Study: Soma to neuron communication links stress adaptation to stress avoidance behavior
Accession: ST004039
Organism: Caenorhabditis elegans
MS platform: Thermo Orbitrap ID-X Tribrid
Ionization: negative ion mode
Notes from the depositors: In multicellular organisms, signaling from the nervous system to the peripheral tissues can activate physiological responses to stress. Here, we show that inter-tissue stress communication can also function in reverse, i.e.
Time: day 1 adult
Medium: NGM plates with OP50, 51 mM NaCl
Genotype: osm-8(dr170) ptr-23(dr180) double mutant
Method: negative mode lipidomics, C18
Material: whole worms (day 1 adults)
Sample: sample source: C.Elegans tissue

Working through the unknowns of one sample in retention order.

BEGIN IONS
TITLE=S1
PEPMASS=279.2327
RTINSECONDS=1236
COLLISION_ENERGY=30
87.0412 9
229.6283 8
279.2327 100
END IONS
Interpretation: Composition C18H31O2-; not identified further. A better scan would help confirm this.

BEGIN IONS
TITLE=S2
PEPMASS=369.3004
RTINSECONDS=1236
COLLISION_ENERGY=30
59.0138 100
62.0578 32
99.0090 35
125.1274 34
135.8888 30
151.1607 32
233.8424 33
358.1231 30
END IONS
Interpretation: Tentative composition C22H41O4-. The spectrum may be mixed.

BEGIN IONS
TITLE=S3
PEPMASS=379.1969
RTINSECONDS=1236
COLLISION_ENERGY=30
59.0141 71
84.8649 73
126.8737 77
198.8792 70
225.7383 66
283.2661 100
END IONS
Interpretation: Tentative composition C17H31O9-. Another ion of the same compound would help confirm this. Some main peaks are unassigned, so the spectrum may be mixed.

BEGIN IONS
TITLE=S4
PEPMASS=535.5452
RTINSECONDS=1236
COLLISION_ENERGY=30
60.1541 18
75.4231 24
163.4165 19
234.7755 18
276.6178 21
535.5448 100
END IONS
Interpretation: Tentative composition C36H71O2-. A better scan would help confirm this. Some main peaks are unassigned, so the spectrum may be mixed. The spectrum may be mixed.

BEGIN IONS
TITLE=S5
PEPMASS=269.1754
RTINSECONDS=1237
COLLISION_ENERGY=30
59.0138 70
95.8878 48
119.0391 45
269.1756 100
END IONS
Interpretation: Composition C15H25O4-; not identified further. The spectrum may be mixed.

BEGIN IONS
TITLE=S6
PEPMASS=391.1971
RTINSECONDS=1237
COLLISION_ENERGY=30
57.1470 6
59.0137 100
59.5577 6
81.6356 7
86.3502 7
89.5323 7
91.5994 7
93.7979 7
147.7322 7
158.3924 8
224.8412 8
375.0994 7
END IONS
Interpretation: Tentative composition C18H31O9-. The spectrum may be mixed.
Peak formulas, by exact mass: 59.0137 C2H3O2-

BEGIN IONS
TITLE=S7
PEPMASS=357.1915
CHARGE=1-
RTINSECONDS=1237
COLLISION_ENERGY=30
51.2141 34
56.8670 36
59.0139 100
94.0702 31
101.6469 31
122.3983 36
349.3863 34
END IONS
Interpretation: Tentative composition C18H29O7-. Some main peaks are unassigned, so the spectrum may be mixed.

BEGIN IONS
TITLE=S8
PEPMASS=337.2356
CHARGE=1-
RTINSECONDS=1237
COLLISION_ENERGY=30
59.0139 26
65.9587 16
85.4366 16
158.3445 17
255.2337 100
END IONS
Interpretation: Ion C18H34NaO4-, likely [M-H+HCOONa]- of C17H34O2; structure open. Another ion of the same compound would help confirm this.
Peak formulas, by exact mass: 59.0139 C2H3O2-; 255.2337 C16H31O2- (loss of C2H3NaO2)

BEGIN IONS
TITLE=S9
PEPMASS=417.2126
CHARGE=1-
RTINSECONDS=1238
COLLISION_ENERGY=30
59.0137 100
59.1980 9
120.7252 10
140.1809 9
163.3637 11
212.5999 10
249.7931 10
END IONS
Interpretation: Composition C20H33O9-; not identified further. A better scan would help confirm this. The spectrum may be mixed.
Peak formulas, by exact mass: 59.0137 C2H3O2-

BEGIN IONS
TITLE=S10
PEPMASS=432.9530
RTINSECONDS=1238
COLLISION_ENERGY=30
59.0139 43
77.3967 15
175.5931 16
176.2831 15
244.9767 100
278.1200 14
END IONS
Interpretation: Reads as inorganic or metal-containing ion. A better scan would help confirm this. The spectrum may be mixed.

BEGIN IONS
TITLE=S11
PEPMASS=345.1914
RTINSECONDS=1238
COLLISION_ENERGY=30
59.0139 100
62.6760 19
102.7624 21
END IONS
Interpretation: Composition C17H29O7-; not identified further. A better scan would help confirm this. The spectrum may be mixed.
Peak formulas, by exact mass: 59.0139 C2H3O2-

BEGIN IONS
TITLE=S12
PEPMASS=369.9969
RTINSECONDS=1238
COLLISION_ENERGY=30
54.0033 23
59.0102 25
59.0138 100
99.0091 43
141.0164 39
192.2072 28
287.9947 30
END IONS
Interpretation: Tentatively Batabulin, COc1ccc(NS(=O)(=O)c2c(F)c(F)c(F)c(F)c2F)cc1F or a related isomer (C13H7F6NO3S, [M-H]-). A better scan would help confirm this. The spectrum may be mixed.
Peak formulas, by exact mass: 59.0138 C2H3O2-; 287.9947 C11H5F3NO3S- (loss of C2HF3)
Ranked candidates for C13H7F6NO3S [M-H]-: Batabulin, COc1ccc(NS(=O)(=O)c2c(F)c(F)c(F)c(F)c2F)cc1F 0.26; something else 0.74

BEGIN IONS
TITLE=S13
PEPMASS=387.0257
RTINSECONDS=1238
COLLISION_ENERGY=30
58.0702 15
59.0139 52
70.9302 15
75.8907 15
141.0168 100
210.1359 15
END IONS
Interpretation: Reads as salt cluster ion (C10H15O10Na4-). A better scan would help confirm this. The spectrum may be mixed.

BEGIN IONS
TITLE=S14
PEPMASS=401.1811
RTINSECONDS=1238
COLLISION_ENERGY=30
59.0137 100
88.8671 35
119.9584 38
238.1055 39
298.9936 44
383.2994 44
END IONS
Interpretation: Tentative composition C19H29O9-. A better scan would help confirm this. Some main peaks are unassigned, so the spectrum may be mixed. The spectrum may be mixed.

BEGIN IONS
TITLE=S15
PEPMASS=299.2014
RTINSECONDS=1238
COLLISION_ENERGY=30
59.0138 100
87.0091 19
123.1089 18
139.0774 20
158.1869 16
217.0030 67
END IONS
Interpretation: Unassigned. The spectrum may be mixed.

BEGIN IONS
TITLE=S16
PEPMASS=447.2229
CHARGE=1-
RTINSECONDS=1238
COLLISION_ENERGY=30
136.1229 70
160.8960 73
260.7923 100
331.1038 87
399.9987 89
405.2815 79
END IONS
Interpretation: Tentative composition C21H35O10-. Some main peaks are unassigned, so the spectrum may be mixed.

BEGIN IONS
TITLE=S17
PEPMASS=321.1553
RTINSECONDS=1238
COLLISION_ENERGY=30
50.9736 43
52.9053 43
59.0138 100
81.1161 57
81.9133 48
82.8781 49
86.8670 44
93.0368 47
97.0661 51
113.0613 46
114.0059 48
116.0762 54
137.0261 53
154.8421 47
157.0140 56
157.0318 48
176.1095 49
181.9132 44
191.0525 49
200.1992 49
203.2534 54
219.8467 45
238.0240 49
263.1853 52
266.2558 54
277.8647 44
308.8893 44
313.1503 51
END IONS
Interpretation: Tentative composition C14H25O8-. Some main peaks are unassigned, so the spectrum may be mixed.

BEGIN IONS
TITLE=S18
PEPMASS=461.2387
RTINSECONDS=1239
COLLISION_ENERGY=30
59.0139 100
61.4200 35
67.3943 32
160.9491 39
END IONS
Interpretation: Tentative composition C22H37O10-. A better scan would help confirm this. Some main peaks are unassigned, so the spectrum may be mixed. The spectrum may be mixed.

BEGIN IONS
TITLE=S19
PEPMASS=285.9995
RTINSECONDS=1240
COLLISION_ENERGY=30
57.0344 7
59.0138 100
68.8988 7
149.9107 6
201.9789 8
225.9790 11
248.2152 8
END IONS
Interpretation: Candidate ion formulas, none certain: C6H10ClN3O6P-, score 0.26; C5H10N3O7P2-, score 0.16; C14H8NO2S2-, score 0.11. The spectrum may be mixed.
